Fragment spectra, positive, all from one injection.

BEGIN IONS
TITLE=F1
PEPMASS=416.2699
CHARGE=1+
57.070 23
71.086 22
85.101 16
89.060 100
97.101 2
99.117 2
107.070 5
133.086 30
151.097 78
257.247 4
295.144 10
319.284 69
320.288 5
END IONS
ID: [M+NH4]+ of C18H38O7S; a weak lead is 2-[2-(2-dodecoxyethoxy)ethoxy]ethyl hydrogen sulfate, CCCCCCCCCCCCOCCOCCOCCOS(=O)(=O)O or something close to it. Likely class: Organic sulfuric acids and derivatives. Confidence 0.70. RT 308 s.
Structure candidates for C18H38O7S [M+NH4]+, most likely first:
0.70 2-[2-(2-dodecoxyethoxy)ethoxy]ethyl hydrogen sulfate, CCCCCCCCCCCCOCCOCCOCCOS(=O)(=O)O
0.30 other
Fragment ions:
319.284 = C18H39O4+
151.097 = C6H15O4+
133.086 = C6H13O3+
107.070 = C4H11O3+
89.060 = C4H9O2+
85.101 = C6H13+
71.086 = C5H11+
57.070 = C4H9+

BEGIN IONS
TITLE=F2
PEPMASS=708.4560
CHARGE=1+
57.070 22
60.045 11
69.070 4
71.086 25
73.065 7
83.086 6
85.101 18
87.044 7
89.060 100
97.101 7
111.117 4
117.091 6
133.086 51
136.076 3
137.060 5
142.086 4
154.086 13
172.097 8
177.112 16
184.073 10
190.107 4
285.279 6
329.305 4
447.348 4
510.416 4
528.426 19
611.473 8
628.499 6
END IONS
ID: [M+NH4]+ of C32H66O13S; a weak lead is CCCCCCCCCCCCCCOCCOCCOCCOCCOCCOCCOCCOCCOCCOS(=O)(=O)O or something close to it. Likely class: Organic sulfuric acids and derivatives. Confidence 0.50. RT 333 s.
Structure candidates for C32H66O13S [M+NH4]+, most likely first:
0.50 CCCCCCCCCCCCCCOCCOCCOCCOCCOCCOCCOCCOCCOCCOS(=O)(=O)O
0.50 other
Fragment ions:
611.473 = C32H67O10+
528.426 = C30H58NO6+
510.416 = C30H56NO5+
285.279 = C18H37O2+
177.112 = C8H17O4+
172.097 = C8H14NO3+
154.086 = C8H12NO2+
137.060 = C8H9O2+
133.086 = C6H13O3+
117.091 = C6H13O2+
97.101 = C7H13+
89.060 = C4H9O2+
87.044 = C4H7O2+
85.101 = C6H13+
83.086 = C6H11+
73.065 = C4H9O+
71.086 = C5H11+
69.070 = C5H9+
57.070 = C4H9+

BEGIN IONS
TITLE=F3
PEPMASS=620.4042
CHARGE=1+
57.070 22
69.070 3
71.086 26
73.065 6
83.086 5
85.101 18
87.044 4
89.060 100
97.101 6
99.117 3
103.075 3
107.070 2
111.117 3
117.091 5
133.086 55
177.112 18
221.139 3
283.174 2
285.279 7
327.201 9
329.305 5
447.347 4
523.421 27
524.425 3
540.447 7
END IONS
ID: [M+NH4]+ of C28H58O11S; probably CCCCCCCCCCCCCCOCCOCCOCCOCCOCCOCCOCCOS(=O)(=O)O or a near isomer. Likely class: Organic sulfuric acids and derivatives. Confidence 0.70. RT 333 s.
Structure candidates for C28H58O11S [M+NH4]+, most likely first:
0.70 CCCCCCCCCCCCCCOCCOCCOCCOCCOCCOCCOCCOS(=O)(=O)O
0.30 other
Fragment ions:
523.421 = C28H59O8+
329.305 = C20H41O3+
327.201 = C14H31O8+
285.279 = C18H37O2+
177.112 = C8H17O4+
133.086 = C6H13O3+
117.091 = C6H13O2+
97.101 = C7H13+
89.060 = C4H9O2+
85.101 = C6H13+
83.086 = C6H11+
73.065 = C4H9O+
71.086 = C5H11+
57.070 = C4H9+

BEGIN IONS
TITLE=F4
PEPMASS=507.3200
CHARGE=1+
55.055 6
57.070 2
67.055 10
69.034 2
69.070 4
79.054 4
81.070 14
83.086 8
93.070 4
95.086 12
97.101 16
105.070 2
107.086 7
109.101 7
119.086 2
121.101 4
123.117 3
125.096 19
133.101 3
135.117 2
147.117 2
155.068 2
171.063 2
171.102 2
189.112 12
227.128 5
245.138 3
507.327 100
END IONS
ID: Small ions: 147.117 C11H15+, 135.117 C10H15+, 133.101 C10H13+, 123.117 C9H15+, 119.086 C9H11+, 109.101 C8H13+, 107.086 C8H11+, 105.070 C8H9+, 97.101 C7H13+, 95.086 C7H11+, 93.070 C7H9+, 83.086 C6H11+, 81.070 C6H9+, 79.054 C6H7+, 69.070 C5H9+, 69.034 C4H5O+, 67.055 C5H7+, 57.070 C4H9+, 55.055 C4H7+. RT 325 s.

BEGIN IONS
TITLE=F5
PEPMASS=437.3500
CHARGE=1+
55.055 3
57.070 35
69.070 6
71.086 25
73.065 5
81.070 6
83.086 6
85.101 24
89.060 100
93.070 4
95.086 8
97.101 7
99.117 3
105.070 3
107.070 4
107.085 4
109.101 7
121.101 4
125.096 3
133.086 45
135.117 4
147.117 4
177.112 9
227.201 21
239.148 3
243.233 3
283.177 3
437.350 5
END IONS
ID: [M+H]+ of C23H48O7; a weak lead is CCCCCCCCCCCOCCOCCOCCOCCOCCOCCO or something close to it. Likely class: Organooxygen compounds. Confidence 0.57. RT 321 s.
Structure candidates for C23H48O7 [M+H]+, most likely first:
0.57 CCCCCCCCCCCOCCOCCOCCOCCOCCOCCO
0.43 other
Fragment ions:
437.350 = precursor
227.201 = C14H27O2+
177.112 = C8H17O4+
133.086 = C6H13O3+
109.101 = C8H13+
97.101 = C7H13+
95.086 = C7H11+
93.070 = C7H9+
89.060 = C4H9O2+
85.101 = C6H13+
83.086 = C6H11+
81.070 = C6H9+
73.065 = C4H9O+
71.086 = C5H11+
69.070 = C5H9+
57.070 = C4H9+

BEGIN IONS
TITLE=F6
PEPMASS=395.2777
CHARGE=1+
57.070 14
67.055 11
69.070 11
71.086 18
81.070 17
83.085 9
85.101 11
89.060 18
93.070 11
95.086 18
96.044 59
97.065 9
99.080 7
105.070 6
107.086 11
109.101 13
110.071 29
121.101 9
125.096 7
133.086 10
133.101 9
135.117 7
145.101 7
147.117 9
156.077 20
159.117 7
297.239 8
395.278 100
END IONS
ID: Tentative composition C23H39O5+. Confidence 0.53. RT 307 s.
Fragment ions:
395.278 = precursor
159.117 = C12H15+
147.117 = C11H15+
145.101 = C11H13+
135.117 = C10H15+
133.101 = C10H13+
125.096 = C8H13O+
109.101 = C8H13+
107.086 = C8H11+
105.070 = C8H9+
99.080 = C6H11O+
97.065 = C6H9O+
95.086 = C7H11+
93.070 = C7H9+
85.101 = C6H13+
83.085 = C6H11+
81.070 = C6H9+
71.086 = C5H11+
69.070 = C5H9+
67.055 = C5H7+
57.070 = C4H9+

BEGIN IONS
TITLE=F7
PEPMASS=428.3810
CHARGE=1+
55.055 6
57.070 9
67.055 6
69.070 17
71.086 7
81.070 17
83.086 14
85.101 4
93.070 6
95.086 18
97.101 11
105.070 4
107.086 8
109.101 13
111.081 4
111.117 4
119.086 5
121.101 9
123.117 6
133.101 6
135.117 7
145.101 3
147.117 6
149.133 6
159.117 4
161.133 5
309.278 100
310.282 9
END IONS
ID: Small ions: 149.133 C11H17+, 147.117 C11H15+, 135.117 C10H15+, 133.101 C10H13+, 123.117 C9H15+, 109.101 C8H13+, 107.086 C8H11+, 97.101 C7H13+, 95.086 C7H11+, 93.070 C7H9+, 83.086 C6H11+, 81.070 C6H9+, 71.086 C5H11+, 69.070 C5H9+, 67.055 C5H7+, 57.070 C4H9+, 55.055 C4H7+. RT 337 s.

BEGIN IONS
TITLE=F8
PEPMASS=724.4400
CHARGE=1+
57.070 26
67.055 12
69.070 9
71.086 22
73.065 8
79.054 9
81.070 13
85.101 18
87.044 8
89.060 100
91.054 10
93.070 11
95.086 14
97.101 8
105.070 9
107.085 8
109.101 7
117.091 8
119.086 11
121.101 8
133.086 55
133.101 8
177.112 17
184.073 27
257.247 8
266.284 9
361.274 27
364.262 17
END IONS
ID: Candidate ion formulas, none certain: C35H67NO12P+ (100% of fragment height). Small ions: 133.101 C10H13+, 119.086 C9H11+, 109.101 C8H13+, 107.085 C8H11+, 105.070 C8H9+, 97.101 C7H13+, 95.086 C7H11+, 93.070 C7H9+, 91.054 C7H7+, 89.060 C4H9O2+, 87.044 C4H7O2+, 85.101 C6H13+, 81.070 C6H9+, 79.054 C6H7+, 73.065 C4H9O+, 71.086 C5H11+, 69.070 C5H9+, 67.055 C5H7+, 57.070 C4H9+. Possible markers: 89.060 (polyethylene glycol unit). RT 315 s.

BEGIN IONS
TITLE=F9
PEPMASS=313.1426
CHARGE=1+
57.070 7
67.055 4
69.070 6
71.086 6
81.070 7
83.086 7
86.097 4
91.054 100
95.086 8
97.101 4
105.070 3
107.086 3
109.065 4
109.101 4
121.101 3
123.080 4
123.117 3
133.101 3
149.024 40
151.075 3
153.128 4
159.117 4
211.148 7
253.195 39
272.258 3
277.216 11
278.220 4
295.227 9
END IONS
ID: [M+H]+ of C19H20O4; probably Benzyl butyl phthalate, CCCCOC(=O)c1ccccc1C(=O)OCc1ccccc1 or a near isomer. Confidence 0.82. RT 321 s.
Structure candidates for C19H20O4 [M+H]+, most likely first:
0.20 Benzyl butyl phthalate, CCCCOC(=O)c1ccccc1C(=O)OCc1ccccc1
0.07 Neopentyl glycol dibenzoate, CC(C)(COC(=O)c1ccccc1)COC(=O)c1ccccc1
0.03 2-(1-phenylpentoxycarbonyl)benzoic acid, CCCCC(OC(=O)c1ccccc1C(=O)O)c1ccccc1
0.70 other
Fragment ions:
211.148 = C16H19+
149.024 = C8H5O3+
109.101 = C8H13+
109.065 = C7H9O+
95.086 = C7H11+
91.054 = C7H7+
83.086 = C6H11+
81.070 = C6H9+
71.086 = C5H11+
69.070 = C5H9+
57.070 = C4H9+

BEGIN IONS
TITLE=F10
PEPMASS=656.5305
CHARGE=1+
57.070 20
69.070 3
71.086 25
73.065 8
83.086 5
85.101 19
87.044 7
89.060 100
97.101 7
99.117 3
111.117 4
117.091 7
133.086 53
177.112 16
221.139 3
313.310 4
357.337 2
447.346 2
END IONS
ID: [M+NH4]+ of C34H70O10; probably CCCCCCCCCCCCCCCCOCCOCCOCCOCCOCCOCCOCCOCCOCCO or a near isomer. Likely class: Organooxygen compounds. Confidence 0.71. RT 356 s.
Structure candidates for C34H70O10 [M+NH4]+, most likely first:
0.71 CCCCCCCCCCCCCCCCOCCOCCOCCOCCOCCOCCOCCOCCOCCO
0.29 other
Fragment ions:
117.091 = C6H13O2+
97.101 = C7H13+
87.044 = C4H7O2+
85.101 = C6H13+
83.086 = C6H11+
73.065 = C4H9O+
71.086 = C5H11+
57.070 = C4H9+

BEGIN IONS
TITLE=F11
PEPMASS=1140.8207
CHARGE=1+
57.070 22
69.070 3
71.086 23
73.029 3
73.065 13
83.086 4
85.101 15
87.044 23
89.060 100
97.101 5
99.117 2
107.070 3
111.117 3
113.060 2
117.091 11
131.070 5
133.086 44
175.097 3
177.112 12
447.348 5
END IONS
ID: [M+NH4]+ of C56H114O21; a weak lead is Polyethylene glycol cetyl ether, CCCCCCCCCCCCCCCCOCCOCCOCCOCCOCCOCCOCCOCCOCCOCCOCCOCCOCCOCCOCCOCCOCCOCCOCCOCCO or something close to it. Confidence 0.50. RT 350 s.
Structure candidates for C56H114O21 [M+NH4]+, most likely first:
0.37 Polyethylene glycol cetyl ether, CCCCCCCCCCCCCCCCOCCOCCOCCOCCOCCOCCOCCOCCOCCOCCOCCOCCOCCOCCOCCOCCOCCOCCOCCOCCO
0.63 other
Fragment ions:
447.348 = C28H47O4+
177.112 = C8H17O4+
133.086 = C6H13O3+
131.070 = C6H11O3+
117.091 = C6H13O2+
97.101 = C7H13+
89.060 = C4H9O2+
87.044 = C4H7O2+
85.101 = C6H13+
83.086 = C6H11+
73.065 = C4H9O+
71.086 = C5H11+
57.070 = C4H9+

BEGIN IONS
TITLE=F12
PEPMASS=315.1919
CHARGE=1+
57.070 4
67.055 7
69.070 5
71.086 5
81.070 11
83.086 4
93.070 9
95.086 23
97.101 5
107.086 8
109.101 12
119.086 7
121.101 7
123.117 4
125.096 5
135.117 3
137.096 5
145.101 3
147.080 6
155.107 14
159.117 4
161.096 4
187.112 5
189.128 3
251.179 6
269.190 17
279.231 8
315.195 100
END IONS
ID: Tentative composition C18H28NaO3+. Confidence 0.59. RT 297 s.
Fragment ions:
315.195 = precursor
189.128 = C13H17O+
187.112 = C13H15O+
161.096 = C11H13O+
159.117 = C12H15+
155.107 = C9H15O2+
147.080 = C10H11O+
145.101 = C11H13+
137.096 = C9H13O+
135.117 = C10H15+
125.096 = C8H13O+
123.117 = C9H15+
119.086 = C9H11+
109.101 = C8H13+
107.086 = C8H11+
97.101 = C7H13+
95.086 = C7H11+
93.070 = C7H9+
83.086 = C6H11+
81.070 = C6H9+
71.086 = C5H11+
69.070 = C5H9+
67.055 = C5H7+
57.070 = C4H9+

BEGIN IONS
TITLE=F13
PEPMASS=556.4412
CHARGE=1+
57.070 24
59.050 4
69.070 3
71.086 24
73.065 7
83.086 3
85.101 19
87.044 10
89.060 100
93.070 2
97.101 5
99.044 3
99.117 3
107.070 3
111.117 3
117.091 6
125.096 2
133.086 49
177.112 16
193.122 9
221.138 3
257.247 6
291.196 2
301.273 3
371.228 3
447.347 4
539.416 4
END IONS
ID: [M+NH4]+ of C28H58O9; probably Octaethylene glycol monododecyl ether, CCCCCCCCCCCCOCCOCCOCCOCCOCCOCCOCCOCCO or a near isomer. Likely class: Organooxygen compounds. Confidence 0.73. RT 313 s.
Structure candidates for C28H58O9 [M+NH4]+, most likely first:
0.73 Octaethylene glycol monododecyl ether, CCCCCCCCCCCCOCCOCCOCCOCCOCCOCCOCCOCCO
0.27 other
Fragment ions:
539.416 = C28H59O9+
257.247 = C16H33O2+
193.122 = C12H17O2+
177.112 = C8H17O4+
133.086 = C6H13O3+
117.091 = C6H13O2+
97.101 = C7H13+
89.060 = C4H9O2+
87.044 = C4H7O2+
85.101 = C6H13+
73.065 = C4H9O+
71.086 = C5H11+
57.070 = C4H9+

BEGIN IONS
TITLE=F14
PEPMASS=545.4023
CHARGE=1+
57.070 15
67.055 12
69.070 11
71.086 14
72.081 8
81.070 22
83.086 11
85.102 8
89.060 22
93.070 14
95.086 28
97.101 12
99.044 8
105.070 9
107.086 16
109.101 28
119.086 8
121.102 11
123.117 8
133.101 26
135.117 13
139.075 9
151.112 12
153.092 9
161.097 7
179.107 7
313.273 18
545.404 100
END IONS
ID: Ion C28H58NaO8+, likely [M+Na]+ of C28H58O8; structure open. Likely class: Organooxygen compounds. This ion alone may not settle the call. Confidence 0.81. RT 344 s.
Fragment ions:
545.404 = precursor
313.273 = C19H37O3+
179.107 = C11H15O2+
161.097 = C11H13O+
153.092 = C9H13O2+
151.112 = C10H15O+
139.075 = C8H11O2+
135.117 = C10H15+
133.101 = C10H13+
123.117 = C9H15+
119.086 = C9H11+
109.101 = C8H13+
107.086 = C8H11+
105.070 = C8H9+
99.044 = C5H7O2+
97.101 = C7H13+
95.086 = C7H11+
93.070 = C7H9+
85.102 = C6H13+
83.086 = C6H11+
81.070 = C6H9+
71.086 = C5H11+
69.070 = C5H9+
67.055 = C5H7+
57.070 = C4H9+

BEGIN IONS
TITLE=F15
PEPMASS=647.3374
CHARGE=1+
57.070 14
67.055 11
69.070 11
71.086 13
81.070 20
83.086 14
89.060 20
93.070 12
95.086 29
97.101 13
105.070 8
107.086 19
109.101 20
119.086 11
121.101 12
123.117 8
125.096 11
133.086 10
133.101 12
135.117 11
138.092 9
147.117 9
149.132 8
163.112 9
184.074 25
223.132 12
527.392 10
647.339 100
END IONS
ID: Small ions: 149.132 C11H17+, 147.117 C11H15+, 135.117 C10H15+, 133.101 C10H13+, 123.117 C9H15+, 119.086 C9H11+, 109.101 C8H13+, 107.086 C8H11+, 105.070 C8H9+, 97.101 C7H13+, 95.086 C7H11+, 93.070 C7H9+, 89.060 C4H9O2+, 83.086 C6H11+, 81.070 C6H9+, 71.086 C5H11+, 69.070 C5H9+, 67.055 C5H7+, 57.070 C4H9+. Possible markers: 89.060 (polyethylene glycol unit). RT 334 s.

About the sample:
Source: Homo sapiens
Instrument: Q Exactive
Study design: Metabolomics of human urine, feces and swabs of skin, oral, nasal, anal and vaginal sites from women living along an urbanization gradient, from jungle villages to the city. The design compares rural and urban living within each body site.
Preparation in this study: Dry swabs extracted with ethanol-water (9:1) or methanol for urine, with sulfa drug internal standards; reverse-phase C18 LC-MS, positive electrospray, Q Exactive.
Extract: ethanol-water (9:1)
Material: arm skin
Clinical group: healthy
Method: C18 positive ESI, Q Exactive
Study: Amerindians UrbanizationGradient
